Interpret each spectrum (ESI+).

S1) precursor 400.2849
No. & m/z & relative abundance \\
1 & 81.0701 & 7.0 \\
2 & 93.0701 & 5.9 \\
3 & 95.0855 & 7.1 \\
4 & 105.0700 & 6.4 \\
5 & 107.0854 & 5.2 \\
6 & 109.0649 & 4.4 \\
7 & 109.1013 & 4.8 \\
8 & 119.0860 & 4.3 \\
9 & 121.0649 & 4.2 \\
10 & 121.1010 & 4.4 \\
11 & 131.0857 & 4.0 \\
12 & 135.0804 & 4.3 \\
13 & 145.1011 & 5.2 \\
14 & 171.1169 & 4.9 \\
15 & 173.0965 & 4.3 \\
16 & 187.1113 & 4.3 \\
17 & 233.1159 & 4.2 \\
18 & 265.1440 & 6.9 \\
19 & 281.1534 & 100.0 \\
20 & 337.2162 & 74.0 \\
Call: Peaks explained: 337.2162 C23H29O2+, 105.0700 C8H9+, 95.0855 C7H11+, 81.0701 C6H9+. Tentative composition C25H38NO3+. Much of the strong signal is not assigned to this ion. Retention time: 552 s.

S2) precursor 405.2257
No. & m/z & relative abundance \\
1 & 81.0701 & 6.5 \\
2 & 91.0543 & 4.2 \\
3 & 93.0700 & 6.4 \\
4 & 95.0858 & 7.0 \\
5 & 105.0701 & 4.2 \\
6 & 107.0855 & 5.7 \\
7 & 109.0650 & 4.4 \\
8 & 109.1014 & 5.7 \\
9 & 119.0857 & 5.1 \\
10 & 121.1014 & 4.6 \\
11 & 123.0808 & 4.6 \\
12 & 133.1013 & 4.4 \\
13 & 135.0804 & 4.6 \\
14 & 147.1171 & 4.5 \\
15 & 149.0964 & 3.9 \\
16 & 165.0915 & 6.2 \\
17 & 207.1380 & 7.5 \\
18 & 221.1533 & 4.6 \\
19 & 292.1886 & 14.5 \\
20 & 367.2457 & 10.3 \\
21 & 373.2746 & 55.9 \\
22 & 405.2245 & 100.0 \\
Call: Ion formula C21H34NaO6+; adduct and structure open. Another ion of the same compound would help confirm this. Retention time: 589 s.

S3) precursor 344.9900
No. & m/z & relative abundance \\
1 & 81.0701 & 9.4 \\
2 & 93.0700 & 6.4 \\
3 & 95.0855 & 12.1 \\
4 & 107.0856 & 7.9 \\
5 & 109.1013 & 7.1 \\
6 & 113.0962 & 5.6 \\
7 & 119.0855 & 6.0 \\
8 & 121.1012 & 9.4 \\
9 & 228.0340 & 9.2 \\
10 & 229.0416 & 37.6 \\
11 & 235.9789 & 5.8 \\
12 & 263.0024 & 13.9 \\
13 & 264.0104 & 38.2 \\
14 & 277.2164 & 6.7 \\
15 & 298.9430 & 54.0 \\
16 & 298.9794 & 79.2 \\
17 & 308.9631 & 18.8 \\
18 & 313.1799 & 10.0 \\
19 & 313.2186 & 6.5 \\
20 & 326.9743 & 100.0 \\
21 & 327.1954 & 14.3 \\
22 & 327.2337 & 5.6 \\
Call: Fragments with one fitting formula: 121.1012 C9H13+, 119.0855 C9H11+, 113.0962 C7H13O+, 109.1013 C8H13+, 107.0856 C8H11+, 95.0855 C7H11+, 93.0700 C7H9+, 81.0701 C6H9+. Retention time: 618 s.

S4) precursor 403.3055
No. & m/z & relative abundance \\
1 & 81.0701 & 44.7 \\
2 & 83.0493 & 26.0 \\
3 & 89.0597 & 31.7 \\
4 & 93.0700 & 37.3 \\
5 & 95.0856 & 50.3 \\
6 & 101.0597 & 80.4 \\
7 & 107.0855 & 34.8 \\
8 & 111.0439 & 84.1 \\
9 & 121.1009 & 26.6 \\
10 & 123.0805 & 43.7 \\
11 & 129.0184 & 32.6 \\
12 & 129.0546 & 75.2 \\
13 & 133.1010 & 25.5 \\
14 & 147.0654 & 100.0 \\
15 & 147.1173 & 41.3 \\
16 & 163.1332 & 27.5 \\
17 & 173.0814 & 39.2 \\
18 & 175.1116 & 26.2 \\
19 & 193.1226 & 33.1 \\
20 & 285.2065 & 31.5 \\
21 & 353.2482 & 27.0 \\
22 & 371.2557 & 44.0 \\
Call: Fragments: 147.0654 C6H11O4+, 111.0439 C6H7O2+. Tentative composition C22H43O6+. (p = 0.85). Retention time: 666 s.
Possible structures for C22H42O6 [M+H]+ (probability): 0.09 Span 40, CCCCCCCCCCCCCCCC(=O)OCC(O)C1OCC(O)C1O | 0.06 bis[2-(2-ethylbutoxy)ethyl] hexanedioate, CCC(CC)COCCOC(=O)CCCCC(=O)OCCOCC(CC)CC | 0.03 bis(2-hexoxyethyl) hexanedioate, CCCCCCOCCOC(=O)CCCCC(=O)OCCOCCCCCC | 0.82 none of these

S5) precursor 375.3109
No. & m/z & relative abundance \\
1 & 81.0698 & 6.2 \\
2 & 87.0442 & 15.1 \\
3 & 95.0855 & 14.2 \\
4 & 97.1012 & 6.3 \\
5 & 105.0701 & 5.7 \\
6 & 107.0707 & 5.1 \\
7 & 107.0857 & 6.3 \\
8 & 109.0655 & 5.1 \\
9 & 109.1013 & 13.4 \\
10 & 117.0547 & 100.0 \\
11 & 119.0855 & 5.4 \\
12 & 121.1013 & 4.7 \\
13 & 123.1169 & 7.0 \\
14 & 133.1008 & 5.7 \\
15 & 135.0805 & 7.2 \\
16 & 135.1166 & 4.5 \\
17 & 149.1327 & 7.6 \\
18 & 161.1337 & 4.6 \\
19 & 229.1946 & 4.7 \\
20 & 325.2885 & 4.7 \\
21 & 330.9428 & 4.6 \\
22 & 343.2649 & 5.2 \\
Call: Fragments: 117.0547 C5H9O3+, 109.1013 C8H13+, 95.0855 C7H11+, 87.0442 C4H7O2+. Tentative composition C21H43O5+. (p = 0.65). Retention time: 696 s.

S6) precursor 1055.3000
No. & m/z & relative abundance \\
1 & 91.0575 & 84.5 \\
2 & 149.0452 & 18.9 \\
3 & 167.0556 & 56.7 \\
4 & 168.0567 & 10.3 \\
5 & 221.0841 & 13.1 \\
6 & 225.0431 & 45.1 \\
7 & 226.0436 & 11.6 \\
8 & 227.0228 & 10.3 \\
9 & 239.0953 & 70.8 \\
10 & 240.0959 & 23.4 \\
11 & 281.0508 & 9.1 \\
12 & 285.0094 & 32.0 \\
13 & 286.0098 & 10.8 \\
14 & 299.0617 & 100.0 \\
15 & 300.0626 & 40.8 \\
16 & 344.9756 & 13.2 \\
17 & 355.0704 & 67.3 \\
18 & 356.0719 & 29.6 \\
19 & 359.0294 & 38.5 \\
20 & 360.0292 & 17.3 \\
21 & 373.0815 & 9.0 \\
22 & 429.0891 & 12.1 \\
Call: Likely siloxane background ion. (p = 0.95). Retention time: 774 s.

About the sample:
Source given for the study: environmental samples
MS platform: Q Exactive
Study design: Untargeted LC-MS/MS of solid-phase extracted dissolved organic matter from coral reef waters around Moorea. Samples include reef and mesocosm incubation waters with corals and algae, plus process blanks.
Setting: coral reef, Moorea
Material: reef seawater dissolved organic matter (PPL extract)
Extract: solid-phase extraction (PPL)
Project: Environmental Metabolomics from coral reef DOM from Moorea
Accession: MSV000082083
